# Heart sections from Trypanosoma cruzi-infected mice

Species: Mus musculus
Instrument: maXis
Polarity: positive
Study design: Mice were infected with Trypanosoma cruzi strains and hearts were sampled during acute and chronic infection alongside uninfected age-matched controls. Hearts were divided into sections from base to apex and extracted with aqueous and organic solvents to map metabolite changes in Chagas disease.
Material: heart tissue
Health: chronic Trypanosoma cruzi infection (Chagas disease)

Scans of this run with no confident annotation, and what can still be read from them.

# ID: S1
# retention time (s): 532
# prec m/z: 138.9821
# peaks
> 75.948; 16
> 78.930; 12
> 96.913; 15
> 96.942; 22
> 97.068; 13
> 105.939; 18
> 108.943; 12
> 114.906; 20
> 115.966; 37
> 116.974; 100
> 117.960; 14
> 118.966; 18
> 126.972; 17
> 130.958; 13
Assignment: Likely inorganic or metal-containing ion. A better scan would help confirm this.

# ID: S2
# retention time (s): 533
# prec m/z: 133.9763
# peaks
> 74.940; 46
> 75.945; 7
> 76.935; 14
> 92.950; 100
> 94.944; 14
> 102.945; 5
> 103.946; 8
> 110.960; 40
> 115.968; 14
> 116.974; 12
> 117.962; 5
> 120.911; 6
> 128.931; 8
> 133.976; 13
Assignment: Likely inorganic or metal-containing ion.

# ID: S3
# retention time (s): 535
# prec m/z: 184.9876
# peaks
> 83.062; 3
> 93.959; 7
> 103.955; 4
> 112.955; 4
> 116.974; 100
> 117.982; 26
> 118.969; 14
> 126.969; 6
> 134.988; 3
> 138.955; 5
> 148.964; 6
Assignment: Likely inorganic or metal-containing ion. A better scan would help confirm this.

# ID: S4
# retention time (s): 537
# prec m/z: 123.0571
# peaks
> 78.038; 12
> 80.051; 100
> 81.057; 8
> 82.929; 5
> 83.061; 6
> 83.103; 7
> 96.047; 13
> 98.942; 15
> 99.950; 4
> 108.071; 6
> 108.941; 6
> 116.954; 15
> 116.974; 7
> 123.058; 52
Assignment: Precursor loses HCN to 96.047, HNCO to 80.051. By mass alone: 80.051 C5H6N+.

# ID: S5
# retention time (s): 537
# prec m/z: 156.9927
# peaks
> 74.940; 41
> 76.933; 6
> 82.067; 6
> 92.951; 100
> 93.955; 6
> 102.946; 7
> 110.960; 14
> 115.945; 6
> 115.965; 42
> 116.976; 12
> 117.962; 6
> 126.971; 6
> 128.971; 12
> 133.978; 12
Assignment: Likely inorganic or metal-containing ion.

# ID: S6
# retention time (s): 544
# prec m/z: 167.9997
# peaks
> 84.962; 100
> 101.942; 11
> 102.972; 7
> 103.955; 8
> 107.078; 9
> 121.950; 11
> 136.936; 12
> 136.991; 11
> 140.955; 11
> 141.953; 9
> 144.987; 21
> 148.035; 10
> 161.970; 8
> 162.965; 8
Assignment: Likely inorganic or metal-containing ion. A better scan would help confirm this.

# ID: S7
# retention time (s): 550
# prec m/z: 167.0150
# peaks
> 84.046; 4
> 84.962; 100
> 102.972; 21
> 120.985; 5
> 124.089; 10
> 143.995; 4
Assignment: Likely inorganic or metal-containing ion.

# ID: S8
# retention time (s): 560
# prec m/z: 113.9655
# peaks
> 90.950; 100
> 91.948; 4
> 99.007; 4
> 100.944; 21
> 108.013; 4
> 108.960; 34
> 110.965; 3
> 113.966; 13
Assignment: Likely inorganic or metal-containing ion. A better scan would help confirm this.

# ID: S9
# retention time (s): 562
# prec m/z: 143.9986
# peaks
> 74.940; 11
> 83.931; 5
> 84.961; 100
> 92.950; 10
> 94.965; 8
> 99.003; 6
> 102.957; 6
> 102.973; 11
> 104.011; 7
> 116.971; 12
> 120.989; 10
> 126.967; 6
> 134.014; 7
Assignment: Likely inorganic or metal-containing ion.

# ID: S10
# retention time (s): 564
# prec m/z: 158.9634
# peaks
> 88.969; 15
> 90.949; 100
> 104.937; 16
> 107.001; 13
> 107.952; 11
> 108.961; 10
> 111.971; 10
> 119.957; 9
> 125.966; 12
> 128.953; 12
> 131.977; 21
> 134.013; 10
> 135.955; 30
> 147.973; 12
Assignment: Likely inorganic or metal-containing ion. A better scan would help confirm this.

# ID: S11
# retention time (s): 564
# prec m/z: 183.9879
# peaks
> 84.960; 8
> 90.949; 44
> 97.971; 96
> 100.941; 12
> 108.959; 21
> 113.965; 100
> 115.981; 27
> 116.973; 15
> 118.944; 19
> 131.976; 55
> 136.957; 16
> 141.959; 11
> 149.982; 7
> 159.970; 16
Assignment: Likely inorganic or metal-containing ion.

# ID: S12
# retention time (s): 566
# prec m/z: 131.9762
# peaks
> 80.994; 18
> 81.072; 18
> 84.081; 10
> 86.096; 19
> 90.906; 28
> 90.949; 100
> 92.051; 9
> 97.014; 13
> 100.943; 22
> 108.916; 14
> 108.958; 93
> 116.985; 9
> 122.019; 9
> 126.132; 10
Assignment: Likely inorganic or metal-containing ion.

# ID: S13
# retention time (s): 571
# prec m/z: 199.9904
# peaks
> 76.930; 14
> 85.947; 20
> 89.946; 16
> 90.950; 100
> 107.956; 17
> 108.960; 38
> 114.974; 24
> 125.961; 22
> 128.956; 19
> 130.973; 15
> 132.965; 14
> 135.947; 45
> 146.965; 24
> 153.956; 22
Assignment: Likely inorganic or metal-containing ion.

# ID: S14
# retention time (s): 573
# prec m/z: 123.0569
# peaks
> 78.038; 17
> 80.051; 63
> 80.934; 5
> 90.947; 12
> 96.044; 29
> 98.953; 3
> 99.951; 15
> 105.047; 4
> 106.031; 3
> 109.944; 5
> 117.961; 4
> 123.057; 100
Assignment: Precursor loses HNCO to 80.051. By mass alone: 80.051 C5H6N+.

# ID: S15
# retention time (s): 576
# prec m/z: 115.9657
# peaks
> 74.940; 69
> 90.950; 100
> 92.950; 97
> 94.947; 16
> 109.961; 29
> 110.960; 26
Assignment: Likely inorganic or metal-containing ion.

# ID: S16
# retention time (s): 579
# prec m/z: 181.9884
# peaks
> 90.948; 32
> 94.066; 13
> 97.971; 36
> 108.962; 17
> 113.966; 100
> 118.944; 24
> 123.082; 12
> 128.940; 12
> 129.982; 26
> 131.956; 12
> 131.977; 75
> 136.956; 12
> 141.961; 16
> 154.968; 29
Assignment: Likely inorganic or metal-containing ion.

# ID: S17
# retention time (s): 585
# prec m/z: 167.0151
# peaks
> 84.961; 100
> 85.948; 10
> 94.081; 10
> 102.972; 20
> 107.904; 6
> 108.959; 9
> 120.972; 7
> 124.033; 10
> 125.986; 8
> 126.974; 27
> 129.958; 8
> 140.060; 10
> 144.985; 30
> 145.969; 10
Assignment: Likely inorganic or metal-containing ion. A better scan would help confirm this.

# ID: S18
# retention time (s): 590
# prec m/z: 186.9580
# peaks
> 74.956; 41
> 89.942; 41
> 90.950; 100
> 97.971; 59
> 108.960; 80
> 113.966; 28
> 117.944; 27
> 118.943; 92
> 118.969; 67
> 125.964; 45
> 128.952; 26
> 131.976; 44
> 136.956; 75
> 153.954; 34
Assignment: Likely inorganic or metal-containing ion.

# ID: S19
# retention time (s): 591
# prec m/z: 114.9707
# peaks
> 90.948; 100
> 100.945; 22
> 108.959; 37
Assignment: Likely inorganic or metal-containing ion. A better scan would help confirm this.

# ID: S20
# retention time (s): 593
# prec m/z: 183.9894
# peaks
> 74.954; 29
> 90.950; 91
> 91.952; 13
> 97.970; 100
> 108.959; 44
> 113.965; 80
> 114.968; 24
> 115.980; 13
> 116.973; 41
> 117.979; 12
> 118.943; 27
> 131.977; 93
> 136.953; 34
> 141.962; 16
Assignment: Likely inorganic or metal-containing ion.

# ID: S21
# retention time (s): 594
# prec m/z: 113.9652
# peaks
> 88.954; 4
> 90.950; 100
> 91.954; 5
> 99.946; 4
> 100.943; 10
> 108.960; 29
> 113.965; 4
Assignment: Probably not a sample metabolite as such: iron adduct ion, FeC2H4NO+. A better scan would help confirm this.

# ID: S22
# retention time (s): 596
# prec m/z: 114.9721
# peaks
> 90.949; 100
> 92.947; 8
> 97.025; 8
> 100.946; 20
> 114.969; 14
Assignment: Likely inorganic or metal-containing ion.

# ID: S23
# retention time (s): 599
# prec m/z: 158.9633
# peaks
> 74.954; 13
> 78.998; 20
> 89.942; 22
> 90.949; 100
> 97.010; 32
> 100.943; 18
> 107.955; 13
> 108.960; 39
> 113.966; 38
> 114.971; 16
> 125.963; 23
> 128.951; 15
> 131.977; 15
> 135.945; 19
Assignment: Likely inorganic or metal-containing ion.

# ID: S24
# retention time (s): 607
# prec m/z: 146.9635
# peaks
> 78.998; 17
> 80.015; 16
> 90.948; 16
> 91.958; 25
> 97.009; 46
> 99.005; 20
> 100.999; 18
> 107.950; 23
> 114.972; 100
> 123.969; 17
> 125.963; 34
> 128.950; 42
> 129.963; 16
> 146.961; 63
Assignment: No confident match or formula.

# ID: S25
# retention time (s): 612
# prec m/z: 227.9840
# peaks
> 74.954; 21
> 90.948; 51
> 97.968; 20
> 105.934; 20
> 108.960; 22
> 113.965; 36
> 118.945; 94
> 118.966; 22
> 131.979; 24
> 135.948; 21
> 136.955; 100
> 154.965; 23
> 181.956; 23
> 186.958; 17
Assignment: Likely inorganic or metal-containing ion.

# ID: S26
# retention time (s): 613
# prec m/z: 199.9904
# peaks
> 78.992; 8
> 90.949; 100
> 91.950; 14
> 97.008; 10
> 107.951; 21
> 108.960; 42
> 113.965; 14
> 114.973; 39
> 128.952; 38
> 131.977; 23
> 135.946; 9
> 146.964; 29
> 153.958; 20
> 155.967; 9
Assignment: Likely inorganic or metal-containing ion.

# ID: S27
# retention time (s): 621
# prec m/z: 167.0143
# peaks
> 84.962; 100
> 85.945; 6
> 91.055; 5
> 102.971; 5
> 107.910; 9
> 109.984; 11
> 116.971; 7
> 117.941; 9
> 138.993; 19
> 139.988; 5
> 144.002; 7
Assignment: Likely inorganic or metal-containing ion.

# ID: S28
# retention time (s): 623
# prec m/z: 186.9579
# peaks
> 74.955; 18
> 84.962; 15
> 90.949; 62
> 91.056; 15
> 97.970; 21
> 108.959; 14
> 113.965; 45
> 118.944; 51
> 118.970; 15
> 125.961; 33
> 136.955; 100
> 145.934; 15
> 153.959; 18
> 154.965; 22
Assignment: Likely inorganic or metal-containing ion.
